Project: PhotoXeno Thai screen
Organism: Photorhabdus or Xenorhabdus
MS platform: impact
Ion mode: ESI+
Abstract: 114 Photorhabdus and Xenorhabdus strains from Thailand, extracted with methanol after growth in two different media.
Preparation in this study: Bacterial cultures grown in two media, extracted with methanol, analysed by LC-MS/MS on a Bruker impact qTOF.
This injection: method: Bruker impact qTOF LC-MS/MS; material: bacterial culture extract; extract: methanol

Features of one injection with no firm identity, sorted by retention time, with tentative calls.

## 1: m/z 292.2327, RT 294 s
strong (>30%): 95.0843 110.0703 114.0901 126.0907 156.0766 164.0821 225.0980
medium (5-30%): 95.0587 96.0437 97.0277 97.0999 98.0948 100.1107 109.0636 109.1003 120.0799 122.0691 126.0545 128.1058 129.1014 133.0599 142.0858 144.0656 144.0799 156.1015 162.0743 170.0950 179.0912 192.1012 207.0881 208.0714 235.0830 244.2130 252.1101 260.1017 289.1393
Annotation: By mass alone: 100.1107 C6H14N+, 98.0948 C6H12N+, 97.0999 C7H13+. Formula: undetermined. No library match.

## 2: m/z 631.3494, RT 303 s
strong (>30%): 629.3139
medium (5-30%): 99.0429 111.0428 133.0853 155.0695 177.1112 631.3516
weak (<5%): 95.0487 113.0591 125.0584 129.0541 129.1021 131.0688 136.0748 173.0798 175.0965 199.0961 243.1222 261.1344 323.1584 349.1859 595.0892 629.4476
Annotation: Best ion formula, uncertain: C28H55O15+. Much of the strong signal is not assigned to this ion.

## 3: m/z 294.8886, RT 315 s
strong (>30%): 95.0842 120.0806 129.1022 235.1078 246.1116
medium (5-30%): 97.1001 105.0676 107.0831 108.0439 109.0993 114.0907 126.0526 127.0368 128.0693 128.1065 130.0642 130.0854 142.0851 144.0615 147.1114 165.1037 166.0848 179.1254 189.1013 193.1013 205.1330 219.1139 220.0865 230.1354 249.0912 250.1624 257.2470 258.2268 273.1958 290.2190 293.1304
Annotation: Formula: undetermined. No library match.

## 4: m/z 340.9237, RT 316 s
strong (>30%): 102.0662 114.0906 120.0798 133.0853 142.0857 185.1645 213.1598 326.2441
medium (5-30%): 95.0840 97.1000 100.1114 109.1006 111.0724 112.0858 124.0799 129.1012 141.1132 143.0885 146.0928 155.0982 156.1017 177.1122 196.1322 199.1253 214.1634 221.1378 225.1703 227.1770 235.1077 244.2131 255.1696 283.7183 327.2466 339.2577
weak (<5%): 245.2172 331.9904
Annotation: By mass alone: 100.1114 C6H14N+, 97.1000 C7H13+. Formula: undetermined. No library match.

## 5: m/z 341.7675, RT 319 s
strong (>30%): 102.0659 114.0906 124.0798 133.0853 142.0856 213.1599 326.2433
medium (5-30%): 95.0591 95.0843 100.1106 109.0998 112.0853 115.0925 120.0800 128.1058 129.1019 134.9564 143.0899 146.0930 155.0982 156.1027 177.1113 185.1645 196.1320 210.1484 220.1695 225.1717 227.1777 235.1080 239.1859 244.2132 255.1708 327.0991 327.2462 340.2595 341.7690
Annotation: By mass alone: 100.1106 C6H14N+. Formula: undetermined. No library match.

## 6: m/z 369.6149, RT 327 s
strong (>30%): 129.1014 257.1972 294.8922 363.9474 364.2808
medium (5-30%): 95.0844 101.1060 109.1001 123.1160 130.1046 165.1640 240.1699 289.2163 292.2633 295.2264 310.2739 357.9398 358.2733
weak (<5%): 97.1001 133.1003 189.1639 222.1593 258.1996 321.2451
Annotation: By mass alone: 165.1640 C12H21+, 101.1060 C5H13N2+. Formula: undetermined. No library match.

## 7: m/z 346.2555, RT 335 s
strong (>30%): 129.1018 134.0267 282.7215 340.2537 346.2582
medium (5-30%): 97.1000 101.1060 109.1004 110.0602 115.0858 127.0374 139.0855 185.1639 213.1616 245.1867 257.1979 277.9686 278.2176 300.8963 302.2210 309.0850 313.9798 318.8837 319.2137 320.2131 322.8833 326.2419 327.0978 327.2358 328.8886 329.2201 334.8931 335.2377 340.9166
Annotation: By mass alone: 115.0858 C5H11N2O+, 101.1060 C5H13N2+, 97.1000 C7H13+. Formula: undetermined. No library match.

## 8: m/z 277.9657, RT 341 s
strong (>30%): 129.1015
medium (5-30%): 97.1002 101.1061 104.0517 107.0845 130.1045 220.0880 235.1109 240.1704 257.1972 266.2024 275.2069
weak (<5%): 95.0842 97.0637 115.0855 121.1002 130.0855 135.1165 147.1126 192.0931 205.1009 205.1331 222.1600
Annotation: Formula: undetermined. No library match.

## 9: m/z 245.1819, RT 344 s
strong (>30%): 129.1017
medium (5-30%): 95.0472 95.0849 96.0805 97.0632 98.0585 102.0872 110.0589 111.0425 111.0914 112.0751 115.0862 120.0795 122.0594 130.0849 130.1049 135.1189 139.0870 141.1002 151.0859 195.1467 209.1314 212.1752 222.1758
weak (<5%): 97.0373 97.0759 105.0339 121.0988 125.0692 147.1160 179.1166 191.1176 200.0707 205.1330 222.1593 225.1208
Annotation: Candidate ion formulas, none certain: C12H25N2O3+ 0.12. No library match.

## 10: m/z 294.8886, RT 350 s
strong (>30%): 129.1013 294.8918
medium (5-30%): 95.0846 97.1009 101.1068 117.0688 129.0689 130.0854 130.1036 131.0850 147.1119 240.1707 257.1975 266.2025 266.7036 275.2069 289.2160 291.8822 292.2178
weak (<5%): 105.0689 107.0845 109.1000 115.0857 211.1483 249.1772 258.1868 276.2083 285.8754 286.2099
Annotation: Formula: undetermined. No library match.

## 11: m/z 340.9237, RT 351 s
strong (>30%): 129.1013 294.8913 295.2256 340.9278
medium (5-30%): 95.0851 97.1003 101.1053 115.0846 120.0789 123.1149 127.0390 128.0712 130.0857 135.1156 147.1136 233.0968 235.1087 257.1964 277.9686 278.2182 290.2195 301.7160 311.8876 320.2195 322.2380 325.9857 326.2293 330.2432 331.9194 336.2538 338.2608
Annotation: By mass alone: 115.0846 C5H11N2O+, 101.1053 C5H13N2+, 97.1003 C7H13+. Formula: undetermined. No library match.

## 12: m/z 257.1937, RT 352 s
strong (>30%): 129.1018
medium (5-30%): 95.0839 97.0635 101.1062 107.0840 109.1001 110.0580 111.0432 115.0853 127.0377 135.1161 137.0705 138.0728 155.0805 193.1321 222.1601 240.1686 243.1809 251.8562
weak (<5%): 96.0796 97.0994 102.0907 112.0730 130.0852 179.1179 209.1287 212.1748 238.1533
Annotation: Possibly a dimer of the ion at 129.1018. Candidate ion formulas, none certain: C12H25N4O2+ 0.56. The first would be C12H24N4O2 as [M+H]+. Under C12H25N4O2+: fragment formulas: 243.1809 C11H23N4O2+, 240.1686 C12H22N3O2+, 222.1601 C12H20N3O+, 212.1748 C11H22N3O+, 193.1321 C11H17N2O+, 179.1179 C10H15N2O+, 155.0805 C7H11N2O2+, 137.0705 C7H9N2O+, 135.1161 C10H15+, 130.0852 C6H12NO2+, 115.0853 C5H11N2O+, 111.0432 C6H7O2+, 109.1001 C8H13+, 107.0840 C8H11+, 102.0907 C5H12NO+, 101.1062 C5H13N2+, 97.0994 C7H13+, 97.0635 C6H9O+, 96.0796 C6H10N+, 95.0839 C7H11+. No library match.

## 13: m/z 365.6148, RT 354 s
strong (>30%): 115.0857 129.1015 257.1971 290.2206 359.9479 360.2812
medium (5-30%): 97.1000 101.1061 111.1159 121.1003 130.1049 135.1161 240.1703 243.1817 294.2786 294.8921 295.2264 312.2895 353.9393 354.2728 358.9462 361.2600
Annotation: By mass alone: 115.0857 C5H11N2O+, 111.1159 C8H15+, 101.1061 C5H13N2+, 97.1000 C7H13+. Formula: undetermined. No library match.

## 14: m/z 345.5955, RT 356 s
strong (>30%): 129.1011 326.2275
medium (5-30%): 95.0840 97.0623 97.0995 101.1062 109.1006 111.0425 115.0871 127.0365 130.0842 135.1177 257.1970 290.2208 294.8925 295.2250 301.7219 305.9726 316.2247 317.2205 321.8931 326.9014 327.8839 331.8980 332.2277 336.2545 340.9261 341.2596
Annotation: By mass alone: 135.1177 C10H15+, 115.0871 C5H11N2O+, 101.1062 C5H13N2+, 97.0995 C7H13+. Formula: undetermined. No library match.

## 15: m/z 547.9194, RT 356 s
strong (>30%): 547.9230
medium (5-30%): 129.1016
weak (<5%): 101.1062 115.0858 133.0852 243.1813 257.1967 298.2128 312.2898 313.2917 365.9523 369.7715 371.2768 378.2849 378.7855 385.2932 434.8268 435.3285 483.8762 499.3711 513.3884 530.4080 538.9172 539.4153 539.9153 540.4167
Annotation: By mass alone: 115.0858 C5H11N2O+, 101.1062 C5H13N2+. Formula: undetermined. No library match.

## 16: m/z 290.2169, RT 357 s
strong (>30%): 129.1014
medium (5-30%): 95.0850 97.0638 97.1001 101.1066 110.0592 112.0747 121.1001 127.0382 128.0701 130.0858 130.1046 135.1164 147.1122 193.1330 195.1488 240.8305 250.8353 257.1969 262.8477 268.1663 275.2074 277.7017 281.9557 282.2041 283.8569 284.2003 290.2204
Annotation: By mass alone: 101.1066 C5H13N2+, 97.1001 C7H13+. Formula: undetermined. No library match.
